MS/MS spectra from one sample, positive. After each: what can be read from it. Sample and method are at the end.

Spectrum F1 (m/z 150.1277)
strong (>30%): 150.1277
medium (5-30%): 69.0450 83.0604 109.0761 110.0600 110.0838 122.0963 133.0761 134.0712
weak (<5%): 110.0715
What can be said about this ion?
Composition C10H16N+; not identified further. Retention time: 9.9 min.

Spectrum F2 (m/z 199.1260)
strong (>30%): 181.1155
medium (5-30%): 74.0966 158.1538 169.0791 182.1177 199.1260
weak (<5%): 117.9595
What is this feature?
Losses from the precursor: H2O to 181.1155. Retention time: 9.9 min.

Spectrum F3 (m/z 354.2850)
strong (>30%): 103.0752 [C5H11O2+]
medium (5-30%): 59.0496 [C3H7O+] 104.0780 308.8989
Identity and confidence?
Ion C17H40NO6+, likely [M+NH4]+ of C17H36O6; structure open. Retention time: 10.0 min.
Candidates for C17H36O6 [M+NH4]+, with the chance of each: CCCCCCOCCOCCOCCOCCOCCOC (15%) | not listed (85%)

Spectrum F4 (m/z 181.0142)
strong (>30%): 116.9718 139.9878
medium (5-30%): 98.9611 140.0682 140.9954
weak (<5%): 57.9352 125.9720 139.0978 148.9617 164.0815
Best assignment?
Reads as inorganic or metal-containing ion. Retention time: 10.0 min.

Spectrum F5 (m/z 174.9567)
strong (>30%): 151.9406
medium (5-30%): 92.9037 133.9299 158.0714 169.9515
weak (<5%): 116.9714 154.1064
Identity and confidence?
Reads as inorganic or metal-containing ion. Retention time: 10.0 min.

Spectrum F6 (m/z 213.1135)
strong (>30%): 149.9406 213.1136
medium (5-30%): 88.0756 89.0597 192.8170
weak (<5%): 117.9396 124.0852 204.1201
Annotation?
Not annotated. Retention time: 10.0 min.

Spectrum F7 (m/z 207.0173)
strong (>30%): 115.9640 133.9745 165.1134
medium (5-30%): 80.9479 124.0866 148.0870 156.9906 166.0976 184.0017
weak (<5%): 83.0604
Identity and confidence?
No annotation. Retention time: 10.1 min.

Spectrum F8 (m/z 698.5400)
strong (>30%): 311.2937 [C20H39O2+]
medium (5-30%): 89.0596 [C4H9O2+] 312.2963
weak (<5%): 133.0854 176.9945 194.2233 480.0362
Best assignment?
[M+NH4]+ of C36H72O11; probably CCCCCCCCCCCCCCCCCC(=O)OCCOCCOCCOCCOCCOCCOCCOCCOCCO or a near isomer. Class: Fatty Acyls. Retention time: 10.1 min.
Candidates for C36H72O11 [M+NH4]+, with the chance of each: CCCCCCCCCCCCCCCCCC(=O)OCCOCCOCCOCCOCCOCCOCCOCCOCCO (74%) | not listed (26%)

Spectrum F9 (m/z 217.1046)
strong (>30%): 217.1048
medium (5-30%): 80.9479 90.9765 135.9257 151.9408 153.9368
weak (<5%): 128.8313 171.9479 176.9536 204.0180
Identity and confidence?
Reads as inorganic or metal-containing ion. Retention time: 10.1 min.

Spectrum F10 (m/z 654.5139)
strong (>30%): 311.2935 [C20H39O2+]
medium (5-30%): 89.0598 133.0860 312.2958
Identity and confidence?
[M+NH4]+ of C34H68O10; probably CCCCCCCCCCCCCCCCCC(=O)OCCOCCOCCOCCOCCOCCOCCOCCO or a near isomer. Class: Fatty Acyls. Retention time: 10.1 min.
Candidates for C34H68O10 [M+NH4]+, with the chance of each: CCCCCCCCCCCCCCCCCC(=O)OCCOCCOCCOCCOCCOCCOCCOCCO (74%) | not listed (26%)

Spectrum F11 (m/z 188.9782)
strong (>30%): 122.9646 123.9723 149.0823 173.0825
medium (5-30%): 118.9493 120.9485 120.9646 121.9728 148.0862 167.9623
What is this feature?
Reads as inorganic or metal-containing ion. Retention time: 10.1 min.

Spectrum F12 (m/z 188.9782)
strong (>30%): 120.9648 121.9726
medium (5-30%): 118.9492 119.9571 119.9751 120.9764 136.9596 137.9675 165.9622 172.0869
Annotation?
Reads as inorganic or metal-containing ion. Retention time: 10.1 min.

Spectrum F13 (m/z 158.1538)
strong (>30%): 102.0913 [C5H12NO+ loss of C4H8] 158.1540 [C9H20NO+ precursor]
medium (5-30%): 57.0701 [C4H9+] 90.9765
weak (<5%): 59.0609 85.0360 99.0553 115.0863 117.9593 135.9705
Identity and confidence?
Ion C9H20NO+, likely [M+H]+ of C9H19NO; structure open. Retention time: 10.1 min.

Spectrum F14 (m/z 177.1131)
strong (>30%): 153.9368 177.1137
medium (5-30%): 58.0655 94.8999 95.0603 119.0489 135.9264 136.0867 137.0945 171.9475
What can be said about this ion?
Composition C9H13N4+; not identified further. This scan alone may not settle the call. Retention time: 10.1 min.

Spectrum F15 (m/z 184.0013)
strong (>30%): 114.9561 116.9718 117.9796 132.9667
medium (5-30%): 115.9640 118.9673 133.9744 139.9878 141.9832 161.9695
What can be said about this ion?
Reads as inorganic or metal-containing ion. Retention time: 10.2 min.

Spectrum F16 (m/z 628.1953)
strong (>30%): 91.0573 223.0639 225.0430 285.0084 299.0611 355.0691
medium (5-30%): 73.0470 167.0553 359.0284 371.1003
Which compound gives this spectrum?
Reads as siloxane background ion. Retention time: 10.2 min.

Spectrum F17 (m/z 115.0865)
strong (>30%): 56.0500 [C3H6N+ loss of C2H5NO] 59.0608 [C2H7N2+ loss of C3H4O] 73.0763 [C3H9N2+ loss of C2H2O]
medium (5-30%): 58.0655 [C3H8N+ loss of C2H3NO] 60.0448 [C2H6NO+ loss of C3H5N] 70.0654 [C4H8N+ loss of CH3NO] 72.0810 [C4H10N+ loss of HNCO] 74.0602 [C3H8NO+ loss of C2H3N] 74.0966 115.0864 [C5H11N2O+ precursor]
What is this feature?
Ion C5H11N2O+, likely [M+H]+ of C5H10N2O; structure open. Retention time: 10.2 min.
Candidates for C5H10N2O [M+H]+, with the chance of each: N-(1-aminopropylidene)acetamide, CCC(N)=NC(C)=O (12%) | N-ethanimidoyl-N-methylacetamide, CC(=N)N(C)C(C)=O (5%) | not listed (83%)

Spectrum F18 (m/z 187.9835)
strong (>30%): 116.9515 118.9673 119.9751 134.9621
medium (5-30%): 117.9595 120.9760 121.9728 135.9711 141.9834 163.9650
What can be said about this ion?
Reads as inorganic or metal-containing ion. Retention time: 10.2 min.

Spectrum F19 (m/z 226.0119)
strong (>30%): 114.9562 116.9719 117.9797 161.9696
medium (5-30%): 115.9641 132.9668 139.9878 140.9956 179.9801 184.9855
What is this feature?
Reads as inorganic or metal-containing ion. Retention time: 10.2 min.

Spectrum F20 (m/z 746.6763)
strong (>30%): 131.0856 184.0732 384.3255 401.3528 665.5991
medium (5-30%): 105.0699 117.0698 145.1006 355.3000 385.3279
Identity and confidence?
Formula candidates: C44H93NO5P+ (76% of fragment height). Retention time: 10.2 min.

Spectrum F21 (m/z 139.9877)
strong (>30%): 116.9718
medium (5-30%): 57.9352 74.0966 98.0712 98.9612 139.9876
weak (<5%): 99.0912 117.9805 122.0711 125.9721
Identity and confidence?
Likely nickel adduct ion: NiC4H6N2+. Retention time: 10.2 min.

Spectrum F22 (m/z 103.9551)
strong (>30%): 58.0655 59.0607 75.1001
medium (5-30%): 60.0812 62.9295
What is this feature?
Reads as inorganic or metal-containing ion. This scan alone may not settle the call. Retention time: 10.3 min.

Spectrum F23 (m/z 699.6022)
strong (>30%): 105.0699 [C8H9+] 384.3259 [C26H42NO+] 400.3215 [C26H42NO2+] 417.3462 [C26H45N2O2+] 681.5888
medium (5-30%): 117.0701 [C9H9+] 122.0963 [C8H12N+] 131.0857 [C10H11+] 385.3281 401.3513 [C26H45N2O+]
Identity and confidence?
Ion formula probably C44H79N2O4+. Retention time: 10.3 min.
Candidates for C44H78N2O4 [M+H]+, with the chance of each: CCCCCCC(O)CC=CCCCCCCCC(=O)NCc1cccc(CNC(=O)CCCCCCCCCCC(O)CCCCCC)c1 (in silico) (15%) | not listed (85%)

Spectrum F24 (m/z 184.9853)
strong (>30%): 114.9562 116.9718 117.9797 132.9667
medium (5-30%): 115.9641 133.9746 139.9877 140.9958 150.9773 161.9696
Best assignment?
Reads as inorganic or metal-containing ion. Retention time: 10.4 min.

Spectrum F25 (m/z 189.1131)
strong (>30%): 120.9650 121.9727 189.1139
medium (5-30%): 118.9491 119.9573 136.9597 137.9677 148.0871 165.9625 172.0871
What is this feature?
Reads as inorganic or metal-containing ion. Retention time: 10.4 min.

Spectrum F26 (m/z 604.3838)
strong (>30%): 87.0441 [C4H7O2+] 177.1273 [C12H17O+ from *Cc1cc(C)c(O)c(C(C)(C)C)c1] 207.1016 [C12H15O3+] 263.1642 [C16H23O3+ from *CCOC(=O)CCc1cc(C)c(O)c(C(C)(C)C)c1]
medium (5-30%): 121.0646 [C8H9O+] 163.0754 [C10H11O2+] 364.3592
weak (<5%): 178.1307 219.1380 [C14H19O2+ from *C(=O)CCc1cc(C)c(O)c(C(C)(C)C)c1] 586.5901
Which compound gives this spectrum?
Likely Cc1cc(CCC(=O)OCCOCCOCCOC(=O)CCc2cc(C)c(O)c(C(C)(C)C)c2)cc(C(C)(C)C)c1O (C34H50O8, [M+NH4]+). Class: Benzene and substituted derivatives. Retention time: 10.4 min.
Candidates for C34H50O8 [M+NH4]+, with the chance of each: Cc1cc(CCC(=O)OCCOCCOCCOC(=O)CCc2cc(C)c(O)c(C(C)(C)C)c2)cc(C(C)(C)C)c1O (84%) | not listed (16%)

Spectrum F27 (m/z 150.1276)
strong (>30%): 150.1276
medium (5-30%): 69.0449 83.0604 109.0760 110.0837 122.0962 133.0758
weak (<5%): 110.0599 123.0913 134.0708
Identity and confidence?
Composition C10H16N+; not identified further. Retention time: 10.4 min.

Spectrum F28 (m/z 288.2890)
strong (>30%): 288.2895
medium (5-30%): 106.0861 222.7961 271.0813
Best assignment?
Composition C17H38NO2+; not identified further. Retention time: 10.4 min.

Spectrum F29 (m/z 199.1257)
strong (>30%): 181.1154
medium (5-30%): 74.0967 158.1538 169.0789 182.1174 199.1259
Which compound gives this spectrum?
Losses from the precursor: H2O to 181.1154. Retention time: 10.4 min.

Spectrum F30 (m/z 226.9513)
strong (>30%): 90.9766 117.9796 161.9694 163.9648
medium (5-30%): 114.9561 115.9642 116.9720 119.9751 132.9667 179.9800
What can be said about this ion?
Reads as inorganic or metal-containing ion. Retention time: 10.5 min.

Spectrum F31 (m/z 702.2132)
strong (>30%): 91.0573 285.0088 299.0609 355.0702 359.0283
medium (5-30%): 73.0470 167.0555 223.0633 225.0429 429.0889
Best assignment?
Reads as siloxane background ion. Retention time: 10.6 min.

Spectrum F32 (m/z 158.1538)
strong (>30%): 90.9766 102.0913 [C5H12NO+ loss of C4H8] 158.1539 [C9H20NO+ precursor]
medium (5-30%): 57.0703 [C4H9+]
weak (<5%): 59.0609 64.9776 99.0553 101.1038 148.0201 155.8880
Best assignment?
Ion C9H20NO+, likely [M+H]+ of C9H19NO; structure open. Retention time: 10.6 min.
Candidates for C9H19NO [M+H]+, with the chance of each: 3-methyl-N-(2-methylpropyl)butanamide, CC(C)CNC(=O)CC(C)C (4%) | N,N-dibutylformamide, CCCCN(C=O)CCCC (4%) | N-(2-methylpropyl)pentanamide, CCCCC(=O)NCC(C)C (4%) | not listed (88%)

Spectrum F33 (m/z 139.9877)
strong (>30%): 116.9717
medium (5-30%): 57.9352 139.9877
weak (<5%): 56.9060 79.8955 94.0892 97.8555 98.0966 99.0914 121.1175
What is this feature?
Likely nickel adduct ion: NiC4H6N2+. Retention time: 10.7 min.

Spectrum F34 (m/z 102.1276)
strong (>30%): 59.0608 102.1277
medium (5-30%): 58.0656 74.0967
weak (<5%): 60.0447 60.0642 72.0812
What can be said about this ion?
Composition C6H16N+; not identified further. Retention time: 10.8 min.

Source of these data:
Mass spectrometer: Q Exactive
Sample metadata: method: Luna 1.6 um C18 Polar; run type: blank
Title: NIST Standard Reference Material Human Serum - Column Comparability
